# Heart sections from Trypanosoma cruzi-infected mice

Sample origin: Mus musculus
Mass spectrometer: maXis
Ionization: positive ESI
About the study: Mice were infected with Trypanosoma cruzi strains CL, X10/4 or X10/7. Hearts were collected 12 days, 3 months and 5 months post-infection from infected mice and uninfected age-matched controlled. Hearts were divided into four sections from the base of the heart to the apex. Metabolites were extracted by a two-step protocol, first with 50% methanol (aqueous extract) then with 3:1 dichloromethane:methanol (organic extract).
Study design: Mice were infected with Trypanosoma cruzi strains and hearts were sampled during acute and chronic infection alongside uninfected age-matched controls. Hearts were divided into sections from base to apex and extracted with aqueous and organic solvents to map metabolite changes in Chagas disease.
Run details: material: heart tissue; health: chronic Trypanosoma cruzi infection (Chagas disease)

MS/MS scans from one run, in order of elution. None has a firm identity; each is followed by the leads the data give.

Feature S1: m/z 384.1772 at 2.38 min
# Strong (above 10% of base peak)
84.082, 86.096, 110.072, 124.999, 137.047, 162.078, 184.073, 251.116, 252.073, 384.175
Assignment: By mass alone: 86.096 C5H12N+, 84.082 C5H10N+. Possible markers: 84.082 (lysine or pipecolate immonium). Candidate ion formulas, none certain: C17H26N3O7+ (90% of fragment height). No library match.

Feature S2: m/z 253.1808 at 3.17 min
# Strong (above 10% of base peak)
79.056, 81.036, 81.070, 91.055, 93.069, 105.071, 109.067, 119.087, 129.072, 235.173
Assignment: By mass alone: 79.056 C6H7+. No confident formula. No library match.

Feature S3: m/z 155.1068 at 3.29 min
# Strong (above 10% of base peak)
81.070 [C6H9+ loss of C3H6O2], 83.085 [C6H11+ loss of C3H4O2], 91.054 [C7H7+ loss of C2H8O2], 109.104, 111.082 [C7H11O+ loss of C2H4O], 117.072, 119.062, 128.063, 138.101
# Weak (below 10%)
105.046
Assignment: Likely formula C9H14O2 ([M+H]+, ion C9H15O2+).
